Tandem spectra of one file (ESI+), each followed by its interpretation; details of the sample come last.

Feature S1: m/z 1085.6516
60.082 [12.38] [C3H10N+] 67.055 [4.70] [C5H7+] 71.074 [6.89] 81.071 [6.63] [C6H9+] 86.097 [30.13] [C5H12N+] 91.055 [3.16]
95.086 [3.28] 104.107 [100.00] [C5H14NO+] 146.982 [18.97] [C2H5NaO4P+] 184.073 [3.72] 483.248 [16.04] 507.251 [14.92]
Annotation?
Ion formula probably C54H100N2NaO14P2+. Estimated probability 0.64. RT = 608 s

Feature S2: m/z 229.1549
57.071 [1.99] [C4H9+ loss of C7H12N2O3] 58.066 [7.95] [C3H8N+ loss of C8H13NO3] 59.074 [1.49] 60.082 [11.87] [C3H10N+ loss of C8H11NO3] 69.045 [1.79] [C3H5N2+ loss of C8H16O3] 69.048 [1.41]
70.066 [35.74] [C4H8N+ loss of C7H13NO3] 83.086 [1.66] [C6H11+ loss of C5H10N2O3] 95.086 [2.08] [C7H11+ loss of C4H10N2O3] 114.092 [1.52] [C6H12NO+ loss of C5H9NO2] 124.076 [3.02] [C7H10NO+ loss of C4H11NO2] 142.086 [23.79] [C7H12NO2+ loss of C4H9NO]
172.112 [1.53] 229.155 [100.00] [precursor]
Which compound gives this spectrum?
Tentatively Tmap, CC(C(=O)N1CCCC1C(=O)[O-])[N+](C)(C)C or a related isomer (C11H21N2O3, [M]+). Estimated probability 0.51. RT = 135 s.
Possible structures for C11H20N2O3 [M]+ (probability): Tmap, CC(C(=O)N1CCCC1C(=O)[O-])[N+](C)(C)C (0.40); something else (0.60)

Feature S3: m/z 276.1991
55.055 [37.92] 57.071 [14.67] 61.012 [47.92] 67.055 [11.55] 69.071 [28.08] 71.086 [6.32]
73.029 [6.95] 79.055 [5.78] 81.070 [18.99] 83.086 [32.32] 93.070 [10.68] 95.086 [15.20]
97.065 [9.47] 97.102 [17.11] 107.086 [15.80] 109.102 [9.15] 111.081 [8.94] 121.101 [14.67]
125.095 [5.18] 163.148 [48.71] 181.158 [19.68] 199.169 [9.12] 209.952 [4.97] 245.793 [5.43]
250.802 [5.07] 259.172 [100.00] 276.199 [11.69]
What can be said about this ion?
Mass differences fit NH3 to 259.172. No formula scored well. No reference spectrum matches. RT = 385 s

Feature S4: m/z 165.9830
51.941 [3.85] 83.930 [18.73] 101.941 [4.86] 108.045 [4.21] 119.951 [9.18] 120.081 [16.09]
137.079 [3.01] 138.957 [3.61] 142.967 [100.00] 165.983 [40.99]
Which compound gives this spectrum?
Reads as inorganic or metal-containing ion. Estimated probability 0.80. RT = 814 s

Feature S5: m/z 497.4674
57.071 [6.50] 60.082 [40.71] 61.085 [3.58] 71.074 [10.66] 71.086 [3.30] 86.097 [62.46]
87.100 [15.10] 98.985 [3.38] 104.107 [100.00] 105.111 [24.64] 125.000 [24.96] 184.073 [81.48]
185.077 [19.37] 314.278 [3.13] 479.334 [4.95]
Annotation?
No formula scored well. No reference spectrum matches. RT = 651 s

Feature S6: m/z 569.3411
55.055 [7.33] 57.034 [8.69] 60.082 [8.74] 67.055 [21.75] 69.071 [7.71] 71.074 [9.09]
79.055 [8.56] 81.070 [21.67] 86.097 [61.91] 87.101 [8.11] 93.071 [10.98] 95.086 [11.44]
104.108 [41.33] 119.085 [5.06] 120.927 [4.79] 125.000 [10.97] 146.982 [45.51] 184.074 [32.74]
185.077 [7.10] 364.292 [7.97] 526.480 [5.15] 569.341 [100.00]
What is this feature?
Likely the lipid LPC 20:3 (C28H52NO7P, [M+Na]+). What was isolated is the M+1 isotope of that ion. Estimated probability 0.74. RT = 633 s

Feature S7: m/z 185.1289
55.055 [10.05] [C4H7+ loss of C5H10N2O2] 67.055 [8.48] [C5H7+ loss of C4H10N2O2] 69.071 [11.54] [C5H9+ loss of C4H8N2O2] 71.050 [6.09] [C4H7O+ loss of C5H10N2O] 75.946 [5.74] 79.055 [5.58] [C6H7+ loss of C3H10N2O2]
81.070 [9.37] [C6H9+ loss of C3H8N2O2] 84.960 [14.11] 93.037 [6.65] 93.071 [8.68] [C7H9+ loss of C2H8N2O2] 98.061 [7.90] [C5H8NO+ loss of C4H9NO] 107.086 [8.09] [C8H11+ loss of CH6N2O2]
114.957 [18.84] 115.964 [12.61] 116.972 [21.70] 117.980 [14.49] 121.102 [9.23] 125.108 [20.13] [C7H13N2+ loss of C2H4O2]
126.092 [100.00] [C7H12NO+ loss of C2H5NO] 132.967 [17.25] 143.118 [13.88] [C7H15N2O+ loss of C2H2O] 164.042 [5.02] 185.129 [11.62] [precursor]
Annotation?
[M+H]+ of C9H16N2O2; best candidate, uncertain: N-[3-(2-oxopyrrolidin-1-yl)propyl]acetamide, CC(=O)NCCCN1CCCC1=O. Estimated probability 0.57. RT = 274 s.
Possible structures for C9H16N2O2 [M+H]+ (probability): N-[3-(2-oxopyrrolidin-1-yl)propyl]acetamide, CC(=O)NCCCN1CCCC1=O (0.57); something else (0.43)

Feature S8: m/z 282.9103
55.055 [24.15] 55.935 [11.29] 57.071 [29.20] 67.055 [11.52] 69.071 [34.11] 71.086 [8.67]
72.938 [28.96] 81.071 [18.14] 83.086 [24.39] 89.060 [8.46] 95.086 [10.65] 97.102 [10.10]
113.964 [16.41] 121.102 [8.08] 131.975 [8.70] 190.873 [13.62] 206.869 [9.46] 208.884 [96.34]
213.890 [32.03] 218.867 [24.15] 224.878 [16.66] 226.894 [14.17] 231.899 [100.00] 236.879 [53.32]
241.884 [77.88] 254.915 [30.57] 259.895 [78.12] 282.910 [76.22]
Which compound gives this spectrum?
Reads as inorganic or metal-containing ion. Estimated probability 0.80. RT = 818 s

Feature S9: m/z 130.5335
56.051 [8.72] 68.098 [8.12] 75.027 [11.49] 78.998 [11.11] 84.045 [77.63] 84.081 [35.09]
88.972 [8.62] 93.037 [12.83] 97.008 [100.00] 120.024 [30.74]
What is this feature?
No formula scored well. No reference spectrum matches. RT = 343 s

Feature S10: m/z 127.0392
53.040 [8.12] [C4H5+ loss of C2H2O3] 55.019 [17.24] [C3H3O+ loss of C3H4O2] 57.034 [32.35] [C3H5O+ loss of C3H2O2] 67.900 [3.80] 68.885 [6.99] 71.050 [17.75] [C4H7O+ loss of C2O2]
81.071 [8.07] 82.066 [4.27] 99.045 [4.97] [C5H7O2+ loss of CO] 109.029 [5.85] [C6H5O2+ loss of H2O] 127.039 [100.00] [precursor]
Annotation?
Ion formula probably C6H7O3+. Estimated probability 0.58. RT = 565 s

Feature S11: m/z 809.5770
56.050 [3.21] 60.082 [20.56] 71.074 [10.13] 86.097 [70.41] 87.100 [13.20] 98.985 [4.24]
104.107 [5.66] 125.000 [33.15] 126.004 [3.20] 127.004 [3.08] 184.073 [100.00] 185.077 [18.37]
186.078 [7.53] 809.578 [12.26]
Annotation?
No formula scored well. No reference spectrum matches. RT = 813 s

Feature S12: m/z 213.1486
53.039 [7.34] [C4H5+ loss of C8H16O3] 55.055 [7.62] [C4H7+ loss of C8H14O3] 57.034 [5.99] [C3H5O+ loss of C9H16O2] 57.071 [9.63] [C4H9+ loss of C8H12O3] 67.055 [12.24] [C5H7+ loss of C7H14O3] 69.071 [8.36] [C5H9+ loss of C7H12O3]
71.050 [5.85] [C4H7O+ loss of C8H14O2] 79.055 [20.91] [C6H7+ loss of C6H14O3] 81.070 [6.85] [C6H9+ loss of C6H12O3] 83.086 [5.59] [C6H11+ loss of C6H10O3] 85.066 [6.81] [C5H9O+ loss of C7H12O2] 88.076 [12.26]
93.070 [25.90] [C7H9+ loss of C5H12O3] 95.050 [8.79] [C6H7O+ loss of C6H14O2] 95.086 [9.92] [C7H11+ loss of C5H10O3] 99.044 [9.07] [C5H7O2+ loss of C7H14O] 107.086 [10.49] [C8H11+ loss of C4H10O3] 125.060 [7.45] [C7H9O2+ loss of C5H12O]
133.101 [15.56] [C10H13+ loss of C2H8O3] 135.117 [100.00] [C10H15+ loss of C2H6O3] 137.096 [9.88] [C9H13O+ loss of C3H8O2] 139.076 [7.46] [C8H11O2+ loss of C4H10O] 141.000 [13.04] 149.132 [8.92] [C11H17+ loss of CH2O2 + H2O]
159.118 [5.52] [C12H15+ loss of 3 H2O] 177.127 [15.65] [C12H17O+ loss of 2 H2O] 185.071 [5.81] 195.138 [15.39] [C12H19O2+ loss of H2O]
Annotation?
[M+H]+ of C12H20O3; best candidate, uncertain: Dihydrojasmonic Acid, CCCCCC1C(=O)CCC1CC(=O)O. Estimated probability 0.56. RT = 305 s.
Possible structures for C12H20O3 [M+H]+ (probability): Dihydrojasmonic Acid, CCCCCC1C(=O)CCC1CC(=O)O (0.56); CCC=CCC1CCC(O)C1CC(=O)O (0.03); something else (0.41)

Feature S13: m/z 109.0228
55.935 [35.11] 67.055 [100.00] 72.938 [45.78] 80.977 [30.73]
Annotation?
Reads as inorganic or metal-containing ion. Estimated probability 0.65. RT = 400 s

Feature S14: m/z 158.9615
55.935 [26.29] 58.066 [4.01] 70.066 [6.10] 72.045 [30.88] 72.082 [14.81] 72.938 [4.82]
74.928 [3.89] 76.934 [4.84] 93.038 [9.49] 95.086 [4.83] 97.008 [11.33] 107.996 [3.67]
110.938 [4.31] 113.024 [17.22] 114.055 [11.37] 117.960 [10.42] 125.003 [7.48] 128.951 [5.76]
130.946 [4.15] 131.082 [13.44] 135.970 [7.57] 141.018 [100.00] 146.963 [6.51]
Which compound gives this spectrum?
No formula scored well. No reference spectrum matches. RT = 485 s

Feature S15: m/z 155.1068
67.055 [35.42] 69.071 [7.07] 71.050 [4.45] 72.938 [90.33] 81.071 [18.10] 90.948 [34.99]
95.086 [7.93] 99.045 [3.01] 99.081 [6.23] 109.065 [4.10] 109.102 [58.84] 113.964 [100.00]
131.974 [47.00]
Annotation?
Likely formula C9H14O2 ([M+H]+, ion C9H15O2+). Much of the strong signal is not assigned to this ion. RT = 322 s

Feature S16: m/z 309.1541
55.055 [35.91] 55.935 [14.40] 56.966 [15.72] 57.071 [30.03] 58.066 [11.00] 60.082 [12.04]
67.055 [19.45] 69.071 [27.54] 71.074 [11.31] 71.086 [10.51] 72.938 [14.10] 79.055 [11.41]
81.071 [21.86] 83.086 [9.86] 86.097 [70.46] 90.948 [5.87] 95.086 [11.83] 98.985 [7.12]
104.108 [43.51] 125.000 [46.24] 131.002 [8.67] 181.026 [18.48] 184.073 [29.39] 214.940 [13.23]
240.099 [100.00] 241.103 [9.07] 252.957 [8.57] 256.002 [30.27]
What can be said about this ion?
No formula scored well. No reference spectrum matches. RT = 663 s

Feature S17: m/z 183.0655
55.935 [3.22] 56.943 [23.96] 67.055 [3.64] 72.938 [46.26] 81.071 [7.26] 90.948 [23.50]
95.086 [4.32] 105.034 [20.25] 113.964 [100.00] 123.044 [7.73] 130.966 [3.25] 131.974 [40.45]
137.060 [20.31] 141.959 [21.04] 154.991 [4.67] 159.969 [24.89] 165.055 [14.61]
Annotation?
Likely formula C9H10O4 ([M+H]+, ion C9H11O4+). Much of the strong signal is not assigned to this ion. RT = 271 s

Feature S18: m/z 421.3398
57.070 [5.56] [C4H9+] 105.914 [4.96] 126.053 [19.37] [C4H9NNaO2+] 296.296 [11.69] [C19H38NO+ loss of C4H8NNaO2] 318.278 [7.32] [C19H37NNaO+ loss of C4H9NO2] 363.335 [15.39] [C21H44N2NaO+ loss of C2H2O2]
421.340 [100.00] [precursor]
Annotation?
[M+Na]+ of C23H46N2O3; probably pendecamaine, CCCCCCCCCCCCCCCC(=O)NCCC[N+](C)(C)CC(=O)[O-] or a near isomer. Estimated probability 0.77. RT = 630 s.
Possible structures for C23H46N2O3 [M+Na]+ (probability): pendecamaine, CCCCCCCCCCCCCCCC(=O)NCCC[N+](C)(C)CC(=O)[O-] (0.77); something else (0.23)

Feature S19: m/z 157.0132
53.039 [3.29] 55.019 [7.38] [C3H3O+ loss of C3H2O4] 55.055 [10.52] 56.966 [11.55] 68.998 [100.00] [C3HO2+ loss of C3H4O3] 69.071 [9.86]
74.938 [5.60] 78.998 [3.49] 79.055 [5.14] 81.071 [3.95] 83.086 [3.85] 93.071 [5.82]
95.050 [3.13] 97.008 [13.32] 97.065 [8.44] 97.102 [4.86] 106.992 [8.40] 111.008 [90.28] [C5H3O3+ loss of CH2O2]
111.045 [3.51] 111.055 [3.20] 111.081 [5.06] 115.965 [7.75] 125.003 [19.59] 129.018 [15.00] [C5H5O4+ loss of CO]
133.975 [3.71] 139.003 [91.85] 139.075 [4.59] 157.013 [13.83] [precursor]
Annotation?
Likely formula C6H4O5 ([M+H]+, ion C6H5O5+). Estimated probability 0.84. RT = 88 s.
Possible structures for C6H4O5 [M+H]+ (probability): 2-hydroxy-6-oxopyran-4-carboxylic acid, O=C(O)c1cc(O)oc(=O)c1 (0.11); 2,5-Furandicarboxylic acid, O=C(O)c1ccc(C(=O)O)o1 (0.08); 4-hydroxy-6-oxopyran-3-carboxylic acid, O=C(O)c1coc(=O)cc1O (0.06); 4-hydroxy-6-oxopyran-2-carboxylic acid, O=C(O)c1cc(O)cc(=O)o1 (0.05); something else (0.70)

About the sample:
Source: Mus musculus
Mass spectrometer: Q Exactive
Preparation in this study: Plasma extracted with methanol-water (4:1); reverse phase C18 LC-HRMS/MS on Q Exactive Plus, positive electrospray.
Extract: methanol-water (4:1)
Material: blood plasma
Health: healthy
Treatment: control diet
Method: C18 positive, Q Exactive Plus
Strain: C57Bl/6j
Title: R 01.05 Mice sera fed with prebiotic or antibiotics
